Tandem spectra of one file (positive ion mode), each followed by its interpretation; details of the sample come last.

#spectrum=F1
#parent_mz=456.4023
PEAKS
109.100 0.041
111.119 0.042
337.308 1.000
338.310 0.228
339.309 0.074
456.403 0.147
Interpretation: Tentative formulas, best first: C27H54NO4+, score 0.43. It comes off at 543 s.

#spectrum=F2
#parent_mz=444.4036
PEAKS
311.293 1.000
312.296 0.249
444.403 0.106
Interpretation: Best ion formula, uncertain: C26H54NO4+. Estimated probability 0.68. It comes off at 563 s.
Peak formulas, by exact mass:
  444.403 C26H54NO4+ precursor
  311.293 C20H39O2+
Ranked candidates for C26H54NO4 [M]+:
  CCCCCCCCCCCCCCCCCC(=O)OCC[N+](C)(C)CCOCCO (in silico): 0.11
  none of these: 0.89

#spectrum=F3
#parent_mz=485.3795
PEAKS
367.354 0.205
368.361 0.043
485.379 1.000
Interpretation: Likely formula C26H54O6 ([M+Na]+, ion C26H54NaO6+). Another ion of the same compound would help confirm this. Estimated probability 0.72. It comes off at 636 s.
Peak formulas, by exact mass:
  485.379 C26H54NaO6+ precursor
  367.354 C24H47O2+

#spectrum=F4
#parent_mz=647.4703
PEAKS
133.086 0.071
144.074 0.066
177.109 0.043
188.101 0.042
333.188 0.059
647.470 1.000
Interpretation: Best ion formula, uncertain: C33H68NaO10+. This scan alone may not settle the call. It comes off at 599 s.

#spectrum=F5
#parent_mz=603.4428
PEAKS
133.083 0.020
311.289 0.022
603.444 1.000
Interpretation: Best ion formula, uncertain: C31H64NaO9+. This scan alone may not settle the call. It comes off at 599 s.

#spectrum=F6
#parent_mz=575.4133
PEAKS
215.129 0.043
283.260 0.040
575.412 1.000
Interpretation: Likely formula C29H60O9 ([M+Na]+, ion C29H60NaO9+). Class: Organooxygen compounds. Another ion of the same compound would help confirm this. Estimated probability 0.92. It comes off at 533 s.
Peak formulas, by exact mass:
  575.412 C29H60NaO9+ precursor
  283.260 C18H35O2+
  215.129 C11H19O4+

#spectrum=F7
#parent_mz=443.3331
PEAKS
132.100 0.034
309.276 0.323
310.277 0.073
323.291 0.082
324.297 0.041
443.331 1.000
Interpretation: Likely formula C23H48O6 ([M+Na]+, ion C23H48NaO6+). Class: Organooxygen compounds. Another ion of the same compound would help confirm this. Estimated probability 0.81. It comes off at 535 s.

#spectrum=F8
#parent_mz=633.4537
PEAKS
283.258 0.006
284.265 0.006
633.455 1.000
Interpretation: Best ion formula, uncertain: C32H66NaO10+. Another ion of the same compound would help confirm this. It comes off at 574 s.

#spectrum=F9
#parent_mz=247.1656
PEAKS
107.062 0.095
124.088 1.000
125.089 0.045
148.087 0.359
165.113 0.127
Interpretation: Best ion formula, uncertain: C12H19N6+. Estimated probability 0.74. It comes off at 857 s.
Peak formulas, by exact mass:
  165.113 C8H13N4+ (loss of C4H6N2)
  148.087 C8H10N3+ (loss of C4H9N3)
  124.088 C6H10N3+
  107.062 C6H7N2+

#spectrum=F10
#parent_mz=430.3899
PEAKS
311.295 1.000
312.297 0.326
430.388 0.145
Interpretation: [M]+ of C25H52NO4; a weak lead is bis(2-hydroxyethyl)-methyl-(2-octadecanoyloxyethyl)azanium, CCCCCCCCCCCCCCCCCC(=O)OCC[N+](C)(CCO)CCO or something close to it. Estimated probability 0.62. It comes off at 528 s.
Peak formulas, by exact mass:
  430.388 C25H52NO4+ precursor
  311.295 C20H39O2+
Ranked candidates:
  bis(2-hydroxyethyl)-methyl-(2-octadecanoyloxyethyl)azanium, CCCCCCCCCCCCCCCCCC(=O)OCC[N+](C)(CCO)CCO as [M]+: 0.62
  2-(2-prop-2-enoxyethoxy)ethyl octadecanoate, C=CCOCCOCCOC(=O)CCCCCCCCCCCCCCCCC as [M+NH4]+: 0.04
  2-[2-[2-(methylamino)ethoxy]ethoxy]ethyl octadecanoate, CCCCCCCCCCCCCCCCCC(=O)OCCOCCOCCNC as [M+H]+: 0.03
  none of these: 0.31

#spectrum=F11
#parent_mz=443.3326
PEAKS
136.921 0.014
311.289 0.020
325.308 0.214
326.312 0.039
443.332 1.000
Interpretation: Likely formula C23H48O6 ([M+Na]+, ion C23H48NaO6+). Another ion of the same compound would help confirm this. Estimated probability 0.89. It comes off at 557 s.
Peak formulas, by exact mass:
  443.332 C23H48NaO6+ precursor
  325.308 C21H41O2+

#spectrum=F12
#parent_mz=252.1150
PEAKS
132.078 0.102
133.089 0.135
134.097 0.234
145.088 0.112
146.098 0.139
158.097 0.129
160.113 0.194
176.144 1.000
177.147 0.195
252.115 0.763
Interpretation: Tentative formulas, best first: C14H19ClNO+, score 0.30. It comes off at 854 s.

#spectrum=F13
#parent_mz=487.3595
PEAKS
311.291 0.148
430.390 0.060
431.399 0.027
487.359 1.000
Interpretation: Likely formula C25H52O7 ([M+Na]+, ion C25H52NaO7+). Another ion of the same compound would help confirm this. Estimated probability 0.74. It comes off at 533 s.
Peak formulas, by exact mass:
  487.359 C25H52NaO7+ precursor
  311.291 C20H39O2+

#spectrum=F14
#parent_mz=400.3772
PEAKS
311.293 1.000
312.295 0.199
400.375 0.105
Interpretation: [M]+ of C24H50NO3; a weak lead is 2-hydroxyethyl-dimethyl-(2-octadecanoyloxyethyl)azanium, CCCCCCCCCCCCCCCCCC(=O)OCC[N+](C)(C)CCO or something close to it. Estimated probability 0.59. It comes off at 548 s.
Peak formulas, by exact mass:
  400.375 C24H50NO3+ precursor
  311.293 C20H39O2+ (loss of C4H11NO)
Ranked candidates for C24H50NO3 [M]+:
  2-hydroxyethyl-dimethyl-(2-octadecanoyloxyethyl)azanium, CCCCCCCCCCCCCCCCCC(=O)OCC[N+](C)(C)CCO: 0.59
  none of these: 0.41

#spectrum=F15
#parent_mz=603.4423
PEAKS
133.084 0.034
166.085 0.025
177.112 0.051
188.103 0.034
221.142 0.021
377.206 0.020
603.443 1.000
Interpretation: Best ion formula, uncertain: C31H64NaO9+. This scan alone may not settle the call. It comes off at 602 s.

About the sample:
Study organism: Homo sapiens
MS platform: maXis
This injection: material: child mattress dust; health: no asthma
Study: Mattress Dust
Keywords: asthma
